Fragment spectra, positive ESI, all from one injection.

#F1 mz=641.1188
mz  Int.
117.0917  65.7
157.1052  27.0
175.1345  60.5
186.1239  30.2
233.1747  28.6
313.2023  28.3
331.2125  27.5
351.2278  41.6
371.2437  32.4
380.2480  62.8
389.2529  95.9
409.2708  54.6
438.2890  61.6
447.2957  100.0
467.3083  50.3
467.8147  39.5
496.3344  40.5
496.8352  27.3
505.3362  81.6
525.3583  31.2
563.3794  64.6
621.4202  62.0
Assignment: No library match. No formula scored well. By mass alone: 117.0917 C6H13O2+. RT 659 s.

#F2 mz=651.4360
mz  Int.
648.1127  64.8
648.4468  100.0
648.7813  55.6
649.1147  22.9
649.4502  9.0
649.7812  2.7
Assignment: Ion formula probably C35H65NaO7P+. Another ion of the same compound would help confirm this. Much of the strong signal is not assigned to this ion. RT 663 s.

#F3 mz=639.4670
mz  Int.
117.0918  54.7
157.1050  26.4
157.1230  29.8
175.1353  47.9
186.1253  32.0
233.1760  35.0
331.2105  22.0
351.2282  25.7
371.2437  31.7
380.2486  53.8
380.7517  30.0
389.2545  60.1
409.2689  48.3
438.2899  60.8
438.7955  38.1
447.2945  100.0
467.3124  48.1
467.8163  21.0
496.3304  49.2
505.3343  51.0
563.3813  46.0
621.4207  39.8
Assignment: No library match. No formula scored well. By mass alone: 157.1230 C9H17O2+, 117.0918 C6H13O2+. RT 664 s.

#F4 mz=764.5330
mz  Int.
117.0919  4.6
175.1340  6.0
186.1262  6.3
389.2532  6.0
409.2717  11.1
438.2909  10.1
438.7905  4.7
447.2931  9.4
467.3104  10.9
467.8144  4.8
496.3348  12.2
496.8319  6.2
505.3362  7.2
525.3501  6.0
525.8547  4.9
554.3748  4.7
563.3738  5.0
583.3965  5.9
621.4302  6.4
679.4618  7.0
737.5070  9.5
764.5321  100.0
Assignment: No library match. No formula scored well. By mass alone: 117.0919 C6H13O2+. RT 665 s.

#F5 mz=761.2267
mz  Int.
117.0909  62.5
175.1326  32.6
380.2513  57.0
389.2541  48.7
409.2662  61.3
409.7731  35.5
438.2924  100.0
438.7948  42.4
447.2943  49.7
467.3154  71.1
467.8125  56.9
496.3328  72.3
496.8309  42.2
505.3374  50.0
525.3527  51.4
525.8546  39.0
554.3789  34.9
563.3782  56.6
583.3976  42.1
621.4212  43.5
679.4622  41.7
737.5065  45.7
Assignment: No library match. No formula scored well. RT 666 s.

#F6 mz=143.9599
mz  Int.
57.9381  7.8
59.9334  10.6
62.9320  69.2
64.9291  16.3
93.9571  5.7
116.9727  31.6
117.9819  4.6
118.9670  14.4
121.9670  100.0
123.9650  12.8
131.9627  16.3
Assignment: Reads as inorganic or metal-containing ion. RT 668 s.

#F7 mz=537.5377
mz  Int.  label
281.2959  13.0  C18H37N2+
282.2806  100.0  C18H36NO+
283.2822  19.9
299.3070  20.1  C18H39N2O+
300.3120  4.1
318.7928  2.5
336.8048  6.2
354.8167  3.0
381.7995  9.1
408.7915  2.7
426.7994  5.6
471.7903  2.1
489.8055  4.2
537.5350  2.0  C34H69N2O2+ precursor
Assignment: Tentatively N-[2-(hexadecanoylamino)ethyl]hexadecanamide, CCCCCCCCCCCCCCCC(=O)NCCNC(=O)CCCCCCCCCCCCCCC or a related isomer (C34H68N2O2, [M+H]+). Class: Fatty Acyls. This scan alone may not settle the call. RT 680 s.
Chance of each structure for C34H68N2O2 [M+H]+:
  0.53 N-[2-(hexadecanoylamino)ethyl]hexadecanamide, CCCCCCCCCCCCCCCC(=O)NCCNC(=O)CCCCCCCCCCCCCCC
  0.47 not listed

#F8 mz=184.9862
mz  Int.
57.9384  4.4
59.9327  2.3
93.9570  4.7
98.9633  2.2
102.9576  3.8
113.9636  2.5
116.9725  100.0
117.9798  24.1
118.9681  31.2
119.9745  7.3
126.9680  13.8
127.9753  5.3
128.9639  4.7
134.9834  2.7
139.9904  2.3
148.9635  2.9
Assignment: Reads as inorganic or metal-containing ion. RT 685 s.

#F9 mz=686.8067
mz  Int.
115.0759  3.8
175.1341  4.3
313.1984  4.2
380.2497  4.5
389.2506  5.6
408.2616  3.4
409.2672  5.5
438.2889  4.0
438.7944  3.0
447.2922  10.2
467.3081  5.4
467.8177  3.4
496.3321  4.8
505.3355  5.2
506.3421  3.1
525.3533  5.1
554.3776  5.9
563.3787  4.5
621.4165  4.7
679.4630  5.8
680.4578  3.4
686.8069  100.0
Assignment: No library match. No formula scored well. By mass alone: 115.0759 C6H11O2+. RT 687 s.

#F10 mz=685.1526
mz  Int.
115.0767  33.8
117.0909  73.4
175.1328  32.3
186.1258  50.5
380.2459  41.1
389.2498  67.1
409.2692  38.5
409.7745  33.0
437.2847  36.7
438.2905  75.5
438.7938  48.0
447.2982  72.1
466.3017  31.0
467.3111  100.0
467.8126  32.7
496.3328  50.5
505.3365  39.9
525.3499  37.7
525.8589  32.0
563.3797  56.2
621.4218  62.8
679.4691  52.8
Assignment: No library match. No formula scored well. RT 687 s.

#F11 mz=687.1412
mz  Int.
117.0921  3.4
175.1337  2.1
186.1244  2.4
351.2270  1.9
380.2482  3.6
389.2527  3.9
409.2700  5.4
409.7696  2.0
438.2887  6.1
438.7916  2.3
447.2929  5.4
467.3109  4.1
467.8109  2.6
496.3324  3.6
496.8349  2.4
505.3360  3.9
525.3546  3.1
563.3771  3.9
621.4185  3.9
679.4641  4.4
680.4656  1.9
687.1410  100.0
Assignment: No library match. No formula scored well. RT 694 s.

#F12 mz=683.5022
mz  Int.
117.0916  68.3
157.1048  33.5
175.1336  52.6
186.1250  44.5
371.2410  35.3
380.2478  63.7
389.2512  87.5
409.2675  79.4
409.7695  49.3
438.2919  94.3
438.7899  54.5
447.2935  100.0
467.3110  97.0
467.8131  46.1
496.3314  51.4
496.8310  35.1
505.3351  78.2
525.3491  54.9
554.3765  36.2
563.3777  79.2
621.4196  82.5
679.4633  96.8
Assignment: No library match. No formula scored well. By mass alone: 117.0916 C6H13O2+. RT 695 s.

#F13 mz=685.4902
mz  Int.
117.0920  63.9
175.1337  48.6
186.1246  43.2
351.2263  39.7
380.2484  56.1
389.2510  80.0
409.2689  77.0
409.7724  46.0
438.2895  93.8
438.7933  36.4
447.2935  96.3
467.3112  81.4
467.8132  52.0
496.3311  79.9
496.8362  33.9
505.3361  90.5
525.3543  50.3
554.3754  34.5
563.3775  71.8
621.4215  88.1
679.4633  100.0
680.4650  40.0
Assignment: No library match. No formula scored well. By mass alone: 117.0920 C6H13O2+. RT 696 s.

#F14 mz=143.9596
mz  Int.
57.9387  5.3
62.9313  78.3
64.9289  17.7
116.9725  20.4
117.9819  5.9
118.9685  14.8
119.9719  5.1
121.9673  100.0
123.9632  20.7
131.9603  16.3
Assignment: Reads as inorganic or metal-containing ion. RT 698 s.

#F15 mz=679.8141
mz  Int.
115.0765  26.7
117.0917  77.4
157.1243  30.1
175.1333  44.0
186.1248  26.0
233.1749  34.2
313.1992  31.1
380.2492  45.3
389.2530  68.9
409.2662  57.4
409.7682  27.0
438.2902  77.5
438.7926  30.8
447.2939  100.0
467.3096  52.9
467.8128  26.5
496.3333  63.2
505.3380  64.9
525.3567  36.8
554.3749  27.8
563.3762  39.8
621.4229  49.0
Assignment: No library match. No formula scored well. By mass alone: 117.0917 C6H13O2+. RT 698 s.

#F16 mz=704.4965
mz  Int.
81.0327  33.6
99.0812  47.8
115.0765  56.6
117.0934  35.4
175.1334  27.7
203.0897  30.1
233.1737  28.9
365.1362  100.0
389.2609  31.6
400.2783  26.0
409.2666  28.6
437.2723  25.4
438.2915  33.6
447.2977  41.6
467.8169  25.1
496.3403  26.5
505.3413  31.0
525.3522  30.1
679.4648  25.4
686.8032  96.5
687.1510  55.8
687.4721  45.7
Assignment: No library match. No formula scored well. Precursor loses NH3 to 687.4721. By mass alone: 99.0812 C6H11O+. RT 701 s.

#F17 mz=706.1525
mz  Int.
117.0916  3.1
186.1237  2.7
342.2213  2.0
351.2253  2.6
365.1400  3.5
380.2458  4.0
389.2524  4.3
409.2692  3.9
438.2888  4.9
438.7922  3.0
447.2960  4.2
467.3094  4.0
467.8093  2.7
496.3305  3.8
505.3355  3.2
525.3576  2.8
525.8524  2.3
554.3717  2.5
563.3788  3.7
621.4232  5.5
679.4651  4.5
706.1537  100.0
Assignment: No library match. No formula scored well. By mass alone: 117.0916 C6H13O2+. RT 709 s.

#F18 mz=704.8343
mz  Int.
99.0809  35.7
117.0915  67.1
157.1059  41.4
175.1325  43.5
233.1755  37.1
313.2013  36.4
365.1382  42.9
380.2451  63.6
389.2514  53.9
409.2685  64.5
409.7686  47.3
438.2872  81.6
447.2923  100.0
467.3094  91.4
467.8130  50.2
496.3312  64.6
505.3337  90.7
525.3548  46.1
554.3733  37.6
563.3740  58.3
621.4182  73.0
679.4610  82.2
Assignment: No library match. No formula scored well. By mass alone: 117.0915 C6H13O2+, 99.0809 C6H11O+. RT 709 s.

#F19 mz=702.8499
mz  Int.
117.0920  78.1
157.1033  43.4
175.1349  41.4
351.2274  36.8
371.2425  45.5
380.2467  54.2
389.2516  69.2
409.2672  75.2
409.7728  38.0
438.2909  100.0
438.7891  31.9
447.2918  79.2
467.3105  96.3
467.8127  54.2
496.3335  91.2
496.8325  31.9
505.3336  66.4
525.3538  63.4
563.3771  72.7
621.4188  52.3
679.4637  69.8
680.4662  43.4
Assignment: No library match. No formula scored well. By mass alone: 117.0920 C6H13O2+. RT 710 s.

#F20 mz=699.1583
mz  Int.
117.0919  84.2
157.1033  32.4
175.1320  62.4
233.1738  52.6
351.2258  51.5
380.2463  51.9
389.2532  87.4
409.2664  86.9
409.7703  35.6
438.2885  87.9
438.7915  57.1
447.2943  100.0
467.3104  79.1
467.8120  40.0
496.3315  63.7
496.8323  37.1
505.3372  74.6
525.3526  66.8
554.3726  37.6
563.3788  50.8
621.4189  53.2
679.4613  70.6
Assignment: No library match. No formula scored well. By mass alone: 117.0919 C6H13O2+. RT 721 s.

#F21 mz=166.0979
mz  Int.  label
83.0616  17.6
106.0664  3.7
107.0611  7.6  C6H7N2+
109.0750  4.4
122.0738  2.4
123.0655  2.3
123.0887  6.5
124.0871  100.0  C6H10N3+
125.0846  8.3
136.1036  2.3
147.0928  3.2
148.0874  10.8  C8H10N3+
166.0965  3.4  C8H12N3O+ precursor
Assignment: Likely formula C8H11N3O ([M+H]+, ion C8H12N3O+). This scan alone may not settle the call. RT 729 s.

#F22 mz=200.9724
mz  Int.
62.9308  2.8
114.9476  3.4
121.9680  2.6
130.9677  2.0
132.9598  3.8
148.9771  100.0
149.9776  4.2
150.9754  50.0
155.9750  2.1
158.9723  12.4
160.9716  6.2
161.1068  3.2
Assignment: Reads as inorganic or metal-containing ion. RT 731 s.

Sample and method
Organism: Homo sapiens
MS platform: maXis
Preparation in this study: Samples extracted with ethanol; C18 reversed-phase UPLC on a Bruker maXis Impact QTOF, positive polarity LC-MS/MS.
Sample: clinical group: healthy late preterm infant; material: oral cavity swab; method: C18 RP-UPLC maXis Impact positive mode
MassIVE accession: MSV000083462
